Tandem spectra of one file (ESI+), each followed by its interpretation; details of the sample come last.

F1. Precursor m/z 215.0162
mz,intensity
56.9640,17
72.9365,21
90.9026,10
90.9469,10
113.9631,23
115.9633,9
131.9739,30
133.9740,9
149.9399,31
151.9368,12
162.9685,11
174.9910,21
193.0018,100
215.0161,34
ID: Reads as inorganic or metal-containing ion. Confidence 0.80. CE 30.

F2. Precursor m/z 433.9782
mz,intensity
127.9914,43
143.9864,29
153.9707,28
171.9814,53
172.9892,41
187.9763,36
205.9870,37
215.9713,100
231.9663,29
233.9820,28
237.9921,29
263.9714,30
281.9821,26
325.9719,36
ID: Reads as inorganic or metal-containing ion. Confidence 0.80. CE 50.

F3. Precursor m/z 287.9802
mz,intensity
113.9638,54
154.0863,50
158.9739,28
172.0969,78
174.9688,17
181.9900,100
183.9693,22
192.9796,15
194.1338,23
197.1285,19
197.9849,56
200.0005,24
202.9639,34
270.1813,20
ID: Reads as inorganic or metal-containing ion. Confidence 0.80. CE 20.

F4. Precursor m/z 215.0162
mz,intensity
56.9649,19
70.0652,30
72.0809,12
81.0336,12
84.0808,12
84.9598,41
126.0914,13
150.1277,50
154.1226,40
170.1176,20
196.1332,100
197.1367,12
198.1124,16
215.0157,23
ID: Reads as inorganic or metal-containing ion. This scan alone may not settle the call. Confidence 0.78. CE 30.

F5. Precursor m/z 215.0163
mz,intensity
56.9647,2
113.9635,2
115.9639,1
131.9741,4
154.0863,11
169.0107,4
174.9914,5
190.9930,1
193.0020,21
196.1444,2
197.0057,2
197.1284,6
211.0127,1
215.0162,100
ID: Reads as inorganic or metal-containing ion. This scan alone may not settle the call. Confidence 0.78. CE 25.

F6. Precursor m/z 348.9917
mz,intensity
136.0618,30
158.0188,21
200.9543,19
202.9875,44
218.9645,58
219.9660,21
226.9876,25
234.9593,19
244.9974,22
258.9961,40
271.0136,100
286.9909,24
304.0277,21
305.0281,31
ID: Reads as inorganic or metal-containing ion. This scan alone may not settle the call. Confidence 0.77. CE 20.

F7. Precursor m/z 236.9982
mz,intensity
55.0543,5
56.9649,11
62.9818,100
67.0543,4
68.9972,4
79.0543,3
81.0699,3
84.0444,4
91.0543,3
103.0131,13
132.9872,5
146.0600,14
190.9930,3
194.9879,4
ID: Reads as salt cluster ion (C4H8O7Na3+). Confidence 0.92. CE 50.

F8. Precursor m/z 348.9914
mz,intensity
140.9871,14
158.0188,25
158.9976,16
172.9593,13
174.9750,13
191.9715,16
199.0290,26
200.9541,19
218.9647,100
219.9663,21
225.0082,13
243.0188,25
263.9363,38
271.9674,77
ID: Reads as inorganic or metal-containing ion. Confidence 0.80. CE 25.

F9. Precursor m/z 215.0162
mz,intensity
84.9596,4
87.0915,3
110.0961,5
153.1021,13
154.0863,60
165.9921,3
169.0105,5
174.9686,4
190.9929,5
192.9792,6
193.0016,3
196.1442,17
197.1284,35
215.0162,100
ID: Reads as inorganic or metal-containing ion. This scan alone may not settle the call. Confidence 0.78. CE 25.

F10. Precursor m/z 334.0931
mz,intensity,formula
143.0313,5,C4H8NaO4+
214.0508,37,C7H13NNaO3S+
215.0542,1,
290.1032,3,C10H21NNaO5S+ loss of CO2
317.1132,1,
334.0930,100,C11H21NNaO7S+ (precursor)
ID: Ion C11H21NNaO7S+, likely [M+Na]+ of C11H21NO7S; structure open. Likely class: Carboxylic acids and derivatives. This scan alone may not settle the call. Confidence 0.87. CE 10.
Chance of each structure for C11H21NO7S [M+Na]+: CSCCC(NC(C=O)C(O)C(O)C(O)CO)C(=O)O (in silico): 0.10; not listed: 0.90

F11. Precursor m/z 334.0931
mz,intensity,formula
84.0442,7,C4H6NO+
130.0651,15,C9H8N+
132.0807,10,C9H10N+
143.0314,68,C4H8NaO4+
144.0806,18,C10H10N+
159.0916,48,
170.0600,18,C11H8NO+
173.0119,7,C3H9O6S+
189.0435,9,
207.0541,6,
214.0508,100,C7H13NNaO3S+
215.0227,7,C5H11O7S+
242.1005,7,C9H17NNaO5+ loss of C2H4O2S
317.1131,6,
ID: Ion C11H21NNaO7S+, likely [M+Na]+ of C11H21NO7S; structure open. Likely class: Carboxylic acids and derivatives. Confidence 0.84. CE 30.
Chance of each structure for C11H21NO7S [M+Na]+: CSCCC(NC(C=O)C(O)C(O)C(O)CO)C(=O)O (in silico): 0.12; not listed: 0.88

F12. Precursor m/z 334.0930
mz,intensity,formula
56.9648,100,
70.0652,20,C4H8N+
80.9479,27,
84.0444,24,C4H6NO+
84.9597,19,
86.0964,19,C5H12N+
98.9753,23,H3O4S+
116.9858,28,
134.9964,29,
143.0313,23,C4H8NaO4+
149.0121,20,
159.0916,23,
173.0120,33,C3H9O6S+
191.0227,32,
ID: Ion C11H21NNaO7S+, likely [M+Na]+ of C11H21NO7S; structure open. Likely class: Carboxylic acids and derivatives. This scan alone may not settle the call. Confidence 0.87. CE 50.
Chance of each structure for C11H21NO7S [M+Na]+: CSCCC(NC(C=O)C(O)C(O)C(O)CO)C(=O)O (in silico): 0.10; not listed: 0.90

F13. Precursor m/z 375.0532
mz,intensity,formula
72.0807,1,
80.9478,2,
86.0964,1,
181.0106,1,
199.0211,100,C6H8NaO6+
200.0245,4,
219.0176,1,
246.9500,1,
297.0166,1,
375.0530,12,C12H16NaO12+ (precursor)
ID: Tentative composition C12H16NaO12+. Confidence 0.53. CE 25.

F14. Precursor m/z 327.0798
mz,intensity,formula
89.0592,1,C4H9O2+
133.0857,1,C6H13O3+
170.0421,2,C5H9NNaO4+
183.1010,1,C10H15O3+
198.0371,1,C6H9NNaO5+
303.9189,1,
304.9493,1,
327.0797,100,C11H16N2NaO8+ (precursor)
ID: Tentative composition C11H16N2NaO8+. Confidence 0.58. CE 10.

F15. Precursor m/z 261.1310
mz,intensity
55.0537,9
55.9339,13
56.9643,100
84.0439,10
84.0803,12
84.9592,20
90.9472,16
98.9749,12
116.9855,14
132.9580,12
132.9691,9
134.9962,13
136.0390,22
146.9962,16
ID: Reads as calcium adduct ion (CaC7H24N3O3Na+). Confidence 0.51. CE 50.

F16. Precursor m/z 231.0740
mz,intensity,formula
56.9649,9,
84.9598,8,
85.0285,7,C4H5O2+
86.0965,8,
96.0057,100,C2H3NNaO2+
114.9715,6,
143.0017,5,
158.0576,18,C8H9NNaO+ loss of C2H3NO2
161.0121,12,
185.0961,16,
205.0019,4,
208.0054,7,
214.0474,41,C10H9NNaO3+ loss of NH3
231.0739,18,C10H12N2NaO3+ (precursor)
ID: [M+Na]+ of C10H12N2O3; a weak lead is Kynurenine, Nc1ccccc1C(=O)CC(N)C(=O)O or something close to it. Confidence 0.63. CE 25.
Chance of each structure for C10H12N2O3 [M+Na]+: Kynurenine, Nc1ccccc1C(=O)CC(N)C(=O)O: 0.11; not listed: 0.89

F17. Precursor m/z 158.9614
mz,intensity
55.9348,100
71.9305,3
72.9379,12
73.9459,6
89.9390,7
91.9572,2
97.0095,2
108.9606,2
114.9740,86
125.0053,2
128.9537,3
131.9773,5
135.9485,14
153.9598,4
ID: Reads as inorganic or metal-containing ion. Confidence 0.80. CE 25.

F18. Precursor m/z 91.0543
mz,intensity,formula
61.0075,1,
65.0388,2,C5H5+ loss of C2H2
91.0543,100,C7H7+ (precursor)
ID: Tentative composition C7H7+. This scan alone may not settle the call. Confidence 0.71. CE 10.

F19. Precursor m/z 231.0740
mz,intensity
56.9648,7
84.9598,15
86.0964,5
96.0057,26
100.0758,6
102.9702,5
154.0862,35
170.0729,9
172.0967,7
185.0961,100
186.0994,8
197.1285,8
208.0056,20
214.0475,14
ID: The ion is C10H12N2NaO3+. This scan alone may not settle the call. Much of the strong signal is not assigned to this ion. CE 30.

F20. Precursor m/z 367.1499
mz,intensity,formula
85.0286,8,C4H5O2+
130.0652,9,C9H8N+
132.0808,14,C9H10N+
144.0808,15,C10H10N+
146.0601,10,C9H8NO+
156.0810,14,C11H10N+
188.0706,100,C11H10NO2+
202.0863,12,C12H12NO2+
205.0972,12,C11H13N2O2+
229.0971,21,C13H13N2O2+
230.0811,33,C13H12NO3+
247.1075,7,C13H15N2O3+
258.1124,14,C15H16NO3+
332.1126,12,C17H18NO6+ loss of H2O + NH3
ID: [M+H]+ of C17H22N2O7; best candidate, uncertain: Tryptophan 2-C-mannoside, NC(Cc1c(C2OC(CO)C(O)C(O)C2O)[nH]c2ccccc12)C(=O)O. Confidence 0.51. CE 30.
Chance of each structure for C17H22N2O7 [M+H]+: Tryptophan 2-C-mannoside, NC(Cc1c(C2OC(CO)C(O)C(O)C2O)[nH]c2ccccc12)C(=O)O: 0.51; 1-beta-D-Glucopyranosyl-L-tryptophan, NC(Cc1cn(C2OC(CO)C(O)C(O)C2O)c2ccccc12)C(=O)O: 0.17; not listed: 0.32

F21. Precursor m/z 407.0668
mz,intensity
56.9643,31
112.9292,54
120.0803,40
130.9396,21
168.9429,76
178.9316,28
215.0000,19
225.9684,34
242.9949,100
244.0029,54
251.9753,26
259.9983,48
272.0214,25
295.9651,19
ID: Reads as inorganic or metal-containing ion. Confidence 0.80. CE 50.

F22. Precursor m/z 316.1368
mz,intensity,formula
56.9649,53,
70.0652,6,C4H8N+
81.0699,5,C6H9+
84.0444,6,C4H6NO+
85.0284,13,C4H5O2+
91.0541,6,C7H7+
96.9574,7,
103.0541,9,C8H7+
120.0807,100,C8H10N+
130.0650,8,C9H8N+
140.0342,5,C6H6NO3+
143.0315,18,C4H8NaO4+
148.9433,7,
222.0439,6,
ID: Ion C12H23NNaO7+, likely [M+Na]+ of C12H23NO7; structure open. Likely class: Carboxylic acids and derivatives. This scan alone may not settle the call. Confidence 0.92. CE 50.
Chance of each structure for C12H23NO7 [M+Na]+: CCC(C)C(NC(C=O)C(O)C(O)C(O)CO)C(=O)O (in silico): 0.12; CC(C)CC(NC(C=O)C(O)C(O)C(O)CO)C(=O)O: 0.12; CC(C)CC(NC1OC(CO)C(O)C(O)C1O)C(=O)O: 0.03; not listed: 0.73

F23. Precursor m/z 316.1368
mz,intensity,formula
56.9639,32,
84.0436,16,C4H6NO+
84.9590,10,
85.0276,8,C4H5O2+
98.9745,10,
112.0384,8,C5H6NO2+
116.9853,9,
120.0801,100,C8H10N+
139.0496,36,
143.0308,18,C4H8NaO4+
149.1068,9,
167.0445,8,
192.9101,7,
194.1046,15,
ID: Ion C12H23NNaO7+, likely [M+Na]+ of C12H23NO7; structure open. Likely class: Carboxylic acids and derivatives. This scan alone may not settle the call. Confidence 0.92. CE 50.
Chance of each structure for C12H23NO7 [M+Na]+: CCC(C)C(NC(C=O)C(O)C(O)C(O)CO)C(=O)O (in silico): 0.12; CC(C)CC(NC(C=O)C(O)C(O)C(O)CO)C(=O)O: 0.12; CC(C)CC(NC1OC(CO)C(O)C(O)C1O)C(=O)O: 0.03; not listed: 0.73

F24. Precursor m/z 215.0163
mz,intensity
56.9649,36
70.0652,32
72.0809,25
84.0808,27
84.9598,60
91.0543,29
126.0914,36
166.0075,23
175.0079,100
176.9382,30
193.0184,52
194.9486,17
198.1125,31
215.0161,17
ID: Reads as metal adduct ion. Confidence 0.52. CE 30.

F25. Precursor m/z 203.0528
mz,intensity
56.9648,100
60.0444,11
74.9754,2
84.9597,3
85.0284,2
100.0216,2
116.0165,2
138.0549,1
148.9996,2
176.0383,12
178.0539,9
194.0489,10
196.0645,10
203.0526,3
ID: Tentative composition C8H11O6+. May be an in-source fragment. Much of the strong signal is not assigned to this ion. CE 30.

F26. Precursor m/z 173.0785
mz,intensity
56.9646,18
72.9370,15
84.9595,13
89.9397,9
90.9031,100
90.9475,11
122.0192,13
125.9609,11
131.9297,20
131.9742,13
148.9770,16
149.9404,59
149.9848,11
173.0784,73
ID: Tentative composition C6H14NaO4+. This spectrum alone may not be enough to confirm it. Much of the strong signal is not assigned to this ion. CE 30.

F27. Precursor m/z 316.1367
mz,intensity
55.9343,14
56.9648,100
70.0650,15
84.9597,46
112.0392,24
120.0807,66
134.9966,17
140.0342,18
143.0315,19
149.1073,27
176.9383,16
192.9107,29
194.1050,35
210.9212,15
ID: The ion is C12H23NNaO7+. This scan alone may not settle the call. Much of the strong signal is not assigned to this ion. CE 50.

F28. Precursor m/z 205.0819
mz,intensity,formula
102.0544,1,
130.0495,61,C5H8NO3+ loss of C2H5NO2
131.0527,1,
144.9917,1,
159.0762,3,C6H11N2O3+ loss of CH2O2
161.0369,1,
163.0024,2,
177.0069,1,
177.0868,10,C6H13N2O4+ loss of CO
181.9934,2,
186.9562,2,
186.9911,1,
190.9985,1,
205.0819,100,C7H13N2O5+ (precursor)
ID: Ion C7H13N2O5+, likely [M+H]+ of C7H12N2O5; structure open. Likely class: Carboxylic acids and derivatives. Confidence 0.78. CE 10.
Chance of each structure for C7H12N2O5 [M+H]+: glycyl-glutamate, NCC(=O)NC(CCC(=O)O)C(=O)O: 0.08; Glutamylglycine, NC(CCC(=O)NCC(=O)O)C(=O)O: 0.05; not listed: 0.87

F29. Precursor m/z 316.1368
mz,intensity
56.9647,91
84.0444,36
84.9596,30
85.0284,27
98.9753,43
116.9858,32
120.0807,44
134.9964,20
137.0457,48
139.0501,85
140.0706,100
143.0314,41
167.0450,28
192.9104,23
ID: The ion is C12H23NNaO7+. This scan alone may not settle the call. CE 50.

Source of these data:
Source given for the study: Homo sapiens
Title: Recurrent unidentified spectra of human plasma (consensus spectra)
